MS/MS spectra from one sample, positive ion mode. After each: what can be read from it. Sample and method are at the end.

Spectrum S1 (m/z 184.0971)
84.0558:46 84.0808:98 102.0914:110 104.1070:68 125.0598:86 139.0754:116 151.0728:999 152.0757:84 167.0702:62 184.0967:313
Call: Ion formula C9H14NO3+; adduct and structure open. Elutes at 0.2 min.

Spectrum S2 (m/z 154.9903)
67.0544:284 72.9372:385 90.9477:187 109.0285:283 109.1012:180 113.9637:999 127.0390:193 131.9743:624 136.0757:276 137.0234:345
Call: Likely iron adduct ion: FeC4H7N2O+. (p = 0.93). Elutes at 0.3 min.

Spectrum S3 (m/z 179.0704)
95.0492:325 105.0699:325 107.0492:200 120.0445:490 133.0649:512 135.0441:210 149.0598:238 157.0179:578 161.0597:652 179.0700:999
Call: Ion C10H11O3+, likely [M+H]+ of C10H10O3; structure open. (p = 0.87). Elutes at 0.3 min.
Peak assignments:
  95.0492 C6H7O+ (loss of C4H4O2)
  105.0699 C8H9+ (loss of C2H2O3)
  107.0492 C7H7O+ (loss of C3H4O2)
  133.0649 C9H9O+ (loss of CH2O2)
  135.0441 C8H7O2+ (loss of C2H4O)
  149.0598 C9H9O2+ (loss of CH2O)
  161.0597 C10H9O2+ (loss of H2O)
  179.0700 C10H11O3+ precursor

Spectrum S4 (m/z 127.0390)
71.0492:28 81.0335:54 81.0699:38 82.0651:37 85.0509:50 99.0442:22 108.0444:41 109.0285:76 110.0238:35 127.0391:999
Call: Ion formula C6H7O3+; adduct and structure open. Elutes at 0.4 min.

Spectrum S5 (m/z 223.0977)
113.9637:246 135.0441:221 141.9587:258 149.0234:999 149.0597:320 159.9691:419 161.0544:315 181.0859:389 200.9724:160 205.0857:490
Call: No confident match or formula. Elutes at 0.4 min.

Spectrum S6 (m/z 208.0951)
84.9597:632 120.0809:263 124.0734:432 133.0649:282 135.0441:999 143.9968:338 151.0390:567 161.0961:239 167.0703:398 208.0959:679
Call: Best ion formula, uncertain: C9H15NNaO3+. This ion alone may not settle the call. (p = 0.58). Elutes at 0.4 min.
Peak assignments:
  120.0809 C8H10N+ (loss of CH5NaO3)
  124.0734 C5H11NNaO+ (loss of C4H4O2)
  133.0649 C9H9O+ (loss of H6NNaO2)
  135.0441 C8H7O2+ (loss of CH8NNaO)
  167.0703 C9H11O3+ (loss of H4NNa)
  208.0959 C9H15NNaO3+ precursor

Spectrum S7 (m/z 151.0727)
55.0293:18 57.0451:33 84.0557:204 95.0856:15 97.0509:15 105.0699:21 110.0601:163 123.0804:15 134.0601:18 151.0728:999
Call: Ion formula C7H12NaO2+; adduct and structure open. This ion alone may not settle the call. Elutes at 0.5 min.

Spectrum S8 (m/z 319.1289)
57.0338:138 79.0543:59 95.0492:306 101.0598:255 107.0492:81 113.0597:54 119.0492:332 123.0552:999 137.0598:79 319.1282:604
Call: Best ion formula, uncertain: C16H19N2O5+. This ion alone may not settle the call. (p = 0.61). Elutes at 0.5 min.
Peak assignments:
  57.0338 C3H5O+
  79.0543 C6H7+
  95.0492 C6H7O+
  101.0598 C5H9O2+
  107.0492 C7H7O+
  113.0597 C6H9O2+
  119.0492 C8H7O+
  123.0552 C6H7N2O+
  137.0598 C8H9O2+
  319.1282 C16H19N2O5+ precursor

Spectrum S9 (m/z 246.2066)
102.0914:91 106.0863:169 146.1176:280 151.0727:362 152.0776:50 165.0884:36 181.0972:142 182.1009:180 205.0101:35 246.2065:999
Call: Best ion formula, uncertain: C13H28NO3+. Elutes at 0.5 min.

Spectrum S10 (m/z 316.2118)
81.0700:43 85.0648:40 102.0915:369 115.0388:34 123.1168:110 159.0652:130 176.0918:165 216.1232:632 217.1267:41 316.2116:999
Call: Tentatively COC(=O)CCC(=O)OCCN1C(C)(C)CC(O)CC1(C)C (C16H29NO5, [M+H]+). (p = 0.63). Elutes at 0.5 min.
Peak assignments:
  81.0700 C6H9+
  85.0648 C5H9O+
  102.0915 C5H12NO+
  115.0388 C5H7O3+
  123.1168 C9H15+
  159.0652 C7H11O4+
  176.0918 C7H14NO4+
  216.1232 C10H18NO4+
  316.2116 C16H30NO5+ precursor
Chance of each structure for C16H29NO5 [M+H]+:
  COC(=O)CCC(=O)OCCN1C(C)(C)CC(O)CC1(C)C 0.63
  C=C(CC(=O)OC)OOCCN1C(C)(C)CC(O)CC1(C)C 0.06
  COC(=O)CCC(=O)OCCN1C(C)(C)CCC(O)C1(C)C 0.03
  none of these 0.28

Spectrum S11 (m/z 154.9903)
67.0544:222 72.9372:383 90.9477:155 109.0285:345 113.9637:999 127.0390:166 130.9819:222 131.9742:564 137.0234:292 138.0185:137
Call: Likely iron adduct ion: FeC4H7N2O+. (p = 0.93). Elutes at 0.5 min.

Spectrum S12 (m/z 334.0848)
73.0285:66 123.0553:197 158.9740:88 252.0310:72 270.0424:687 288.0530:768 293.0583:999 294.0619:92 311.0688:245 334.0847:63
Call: Low-mass fragments fit 123.0553 C6H7N2O+, 73.0285 C3H5O2+. Elutes at 0.5 min.

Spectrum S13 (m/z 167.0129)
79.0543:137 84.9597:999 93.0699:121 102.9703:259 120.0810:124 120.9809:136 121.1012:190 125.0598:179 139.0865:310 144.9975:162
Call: Likely calcium adduct ion: CaC5H7N2O2+. A better scan would help confirm this. (p = 0.87). Elutes at 0.6 min.

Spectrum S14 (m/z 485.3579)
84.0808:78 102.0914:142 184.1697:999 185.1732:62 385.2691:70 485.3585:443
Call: Best ion formula, uncertain: C26H49N2O6+. (p = 0.50). Elutes at 0.6 min.
Peak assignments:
  84.0808 C5H10N+
  102.0914 C5H12NO+
  184.1697 C11H22NO+
  385.2691 C20H37N2O5+
  485.3585 C26H49N2O6+ precursor
Chance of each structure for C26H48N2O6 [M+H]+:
  CC1(C)CC(O)CC(C)(C)N1CCOC(=O)CCC(=O)OCCN1C(C)(C)CC(O)CC1(C)C (in silico) 0.16
  none of these 0.84

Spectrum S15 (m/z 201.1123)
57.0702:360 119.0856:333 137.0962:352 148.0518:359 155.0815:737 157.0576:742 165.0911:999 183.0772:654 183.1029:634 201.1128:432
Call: Best ion formula, uncertain: C10H17O4+. Elutes at 0.6 min.

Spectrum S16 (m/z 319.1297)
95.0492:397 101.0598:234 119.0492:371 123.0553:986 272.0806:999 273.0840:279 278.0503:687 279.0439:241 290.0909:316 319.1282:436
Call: Low-mass fragments fit 123.0553 C6H7N2O+, 101.0598 C5H9O2+, 95.0492 C6H7O+. Elutes at 0.6 min.

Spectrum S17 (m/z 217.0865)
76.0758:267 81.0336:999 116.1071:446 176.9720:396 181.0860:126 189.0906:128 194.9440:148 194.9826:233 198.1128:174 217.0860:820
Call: Mass differences fit CO to 189.0906. Low-mass fragments fit 81.0336 C5H5O+, 76.0758 C3H10NO+. Elutes at 0.6 min.

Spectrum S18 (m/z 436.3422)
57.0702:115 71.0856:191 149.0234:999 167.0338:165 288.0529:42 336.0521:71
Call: Ion C26H46NO4+, likely [M+NH4]+ of C26H42O4; structure open. (p = 0.91). Elutes at 0.7 min.
Peak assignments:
  57.0702 C4H9+
  71.0856 C5H11+
  149.0234 C8H5O3+
  167.0338 C8H7O4+
Chance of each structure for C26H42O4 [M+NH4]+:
  Dinonyl phthalate, CCCCCCCCCOC(=O)c1ccccc1C(=O)OCCCCCCCCC 0.11
  Octyl decyl phthalate, CCCCCCCCCCOC(=O)c1ccccc1C(=O)OCCCCCCCC 0.05
  1-O-heptyl 2-O-undecyl benzene-1,2-dicarboxylate, CCCCCCCCCCCOC(=O)c1ccccc1C(=O)OCCCCCCC 0.04
  bis(2-ethylheptyl) benzene-1,2-dicarboxylate, CCCCCC(CC)COC(=O)c1ccccc1C(=O)OCC(CC)CCCCC 0.03
  none of these 0.77

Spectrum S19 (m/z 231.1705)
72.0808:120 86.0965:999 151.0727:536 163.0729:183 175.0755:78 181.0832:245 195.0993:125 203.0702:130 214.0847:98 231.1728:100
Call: Ion C11H23N2O3+, likely [M+H]+ of C11H22N2O3; structure open. Elutes at 0.7 min.

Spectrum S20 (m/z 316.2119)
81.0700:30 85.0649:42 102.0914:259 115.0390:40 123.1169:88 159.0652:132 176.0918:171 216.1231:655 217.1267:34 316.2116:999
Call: Tentatively COC(=O)CCC(=O)OCCN1C(C)(C)CC(O)CC1(C)C (C16H29NO5, [M+H]+). (p = 0.65). Elutes at 0.7 min.
Peak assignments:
  81.0700 C6H9+
  85.0649 C5H9O+
  102.0914 C5H12NO+
  115.0390 C5H7O3+
  123.1169 C9H15+
  159.0652 C7H11O4+
  176.0918 C7H14NO4+
  216.1231 C10H18NO4+
  316.2116 C16H30NO5+ precursor
Chance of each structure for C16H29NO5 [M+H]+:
  COC(=O)CCC(=O)OCCN1C(C)(C)CC(O)CC1(C)C 0.65
  C=C(CC(=O)OC)OOCCN1C(C)(C)CC(O)CC1(C)C 0.06
  COC(=O)CCC(=O)OCCN1C(C)(C)CCC(O)C1(C)C 0.03
  none of these 0.26

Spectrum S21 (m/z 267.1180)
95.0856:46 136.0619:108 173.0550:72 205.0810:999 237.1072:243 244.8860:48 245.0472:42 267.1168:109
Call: Ion C8H16N6NaO3+, likely [M+Na]+ of C8H16N6O3; structure open. (p = 0.76). Elutes at 0.7 min.
Peak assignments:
  136.0619 C5H6N5+
  205.0810 C6H10N6NaO+ (loss of C2H6O2)
  237.1072 C7H14N6NaO2+ (loss of CH2O)
  267.1168 C8H16N6NaO3+ precursor
Chance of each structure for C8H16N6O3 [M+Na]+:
  COCN(COC)c1nc(N)nc(NCO)n1 0.47
  COCNc1nc(NCO)nc(NCOC)n1 0.10
  COCNc1nc(N)nc(N(CO)COC)n1 0.05
  none of these 0.38

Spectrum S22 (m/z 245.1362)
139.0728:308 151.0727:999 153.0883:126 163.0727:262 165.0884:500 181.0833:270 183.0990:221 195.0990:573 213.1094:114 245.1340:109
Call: Best ion formula, uncertain: C8H17N6O3+. A better scan would help confirm this. (p = 0.67). Elutes at 0.7 min.
Peak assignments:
  163.0727 C6H7N6+ (loss of C2H10O3)
  165.0884 C6H9N6+ (loss of C2H8O3)
  181.0833 C6H9N6O+ (loss of C2H8O2)
  183.0990 C6H11N6O+ (loss of C2H6O2)
  195.0990 C7H11N6O+ (loss of CH6O2)
  213.1094 C7H13N6O2+ (loss of CH4O)
  245.1340 C8H17N6O3+ precursor
Chance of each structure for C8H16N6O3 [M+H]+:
  COCNc1nc(NCO)nc(NCOC)n1 0.25
  COCN(COC)c1nc(N)nc(NCO)n1 0.11
  none of these 0.64

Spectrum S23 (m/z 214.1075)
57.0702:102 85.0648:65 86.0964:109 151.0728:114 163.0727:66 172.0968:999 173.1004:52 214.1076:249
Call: Ion C10H16NO4+, likely [M+H]+ of C10H15NO4; structure open. (p = 0.70). Elutes at 0.8 min.
Peak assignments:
  57.0702 C4H9+
  85.0648 C5H9O+
  86.0964 C5H12N+
  172.0968 C8H14NO3+ (loss of C2H2O)
  214.1076 C10H16NO4+ precursor

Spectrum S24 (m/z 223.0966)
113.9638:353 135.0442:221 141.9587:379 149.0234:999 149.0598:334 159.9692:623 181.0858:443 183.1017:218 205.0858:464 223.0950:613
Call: Mass differences fit H2O to 205.0858, C2H2O to 181.0858. Elutes at 0.8 min.

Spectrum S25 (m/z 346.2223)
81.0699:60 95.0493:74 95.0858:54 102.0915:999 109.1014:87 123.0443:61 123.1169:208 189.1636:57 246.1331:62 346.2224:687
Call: Ion C17H32NO6+, likely [M+H]+ of C17H31NO6; structure open. (p = 0.81). Elutes at 0.8 min.
Peak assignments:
  81.0699 C6H9+
  95.0493 C6H7O+
  95.0858 C7H11+
  102.0915 C5H12NO+
  109.1014 C8H13+
  123.0443 C7H7O2+
  123.1169 C9H15+
  189.1636 C14H21+
  246.1331 C11H20NO5+
  346.2224 C17H32NO6+ precursor

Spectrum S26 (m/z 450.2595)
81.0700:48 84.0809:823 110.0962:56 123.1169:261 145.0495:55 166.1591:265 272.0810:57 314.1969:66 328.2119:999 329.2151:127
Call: Formula candidates: C23H36N3O6+, score 0.55. Top candidate: [M+H]+ of C23H35N3O6. Assuming C23H36N3O6+: fragment formulas: 328.2119 C17H30NO5+, 314.1969 C16H28NO5+, 166.1591 C11H20N+, 145.0495 C6H9O4+, 123.1169 C9H15+, 110.0962 C7H12N+, 84.0809 C5H10N+, 81.0700 C6H9+. Elutes at 0.8 min.

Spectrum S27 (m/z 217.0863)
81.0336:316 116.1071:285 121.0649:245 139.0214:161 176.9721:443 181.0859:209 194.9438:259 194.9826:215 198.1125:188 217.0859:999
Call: Low-mass fragments fit 121.0649 C8H9O+, 81.0336 C5H5O+. Elutes at 0.8 min.

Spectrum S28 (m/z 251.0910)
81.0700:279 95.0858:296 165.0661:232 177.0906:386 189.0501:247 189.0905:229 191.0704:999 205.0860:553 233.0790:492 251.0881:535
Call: Mass differences fit CH2O2 to 205.0860, C2H4O2 to 191.0704, C2H2O3 to 177.0906. Low-mass fragments fit 95.0858 C7H11+, 81.0700 C6H9+. Elutes at 0.8 min.

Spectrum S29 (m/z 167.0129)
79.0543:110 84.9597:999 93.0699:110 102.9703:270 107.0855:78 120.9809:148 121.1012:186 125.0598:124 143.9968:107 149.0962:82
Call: Likely calcium adduct ion: CaC5H7N2O2+. A better scan would help confirm this. (p = 0.87). Elutes at 0.8 min.

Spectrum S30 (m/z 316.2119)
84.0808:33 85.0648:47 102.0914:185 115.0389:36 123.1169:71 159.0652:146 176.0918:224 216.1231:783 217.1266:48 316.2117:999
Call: Tentatively COC(=O)CCC(=O)OCCN1C(C)(C)CC(O)CC1(C)C (C16H29NO5, [M+H]+). (p = 0.66). Elutes at 0.8 min.
Peak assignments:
  84.0808 C5H10N+
  85.0648 C5H9O+
  102.0914 C5H12NO+
  115.0389 C5H7O3+
  123.1169 C9H15+
  159.0652 C7H11O4+
  176.0918 C7H14NO4+
  216.1231 C10H18NO4+
  316.2117 C16H30NO5+ precursor
Chance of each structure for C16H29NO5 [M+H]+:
  COC(=O)CCC(=O)OCCN1C(C)(C)CC(O)CC1(C)C 0.66
  C=C(CC(=O)OC)OOCCN1C(C)(C)CC(O)CC1(C)C 0.06
  COC(=O)CCC(=O)OCCN1C(C)(C)CCC(O)C1(C)C 0.03
  none of these 0.25

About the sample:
Acquired on: Q Exactive
Run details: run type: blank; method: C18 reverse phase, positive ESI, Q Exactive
Title: Chemical and Genetic Fungal Diversity
Tags: LCMS, ALTERNARIA
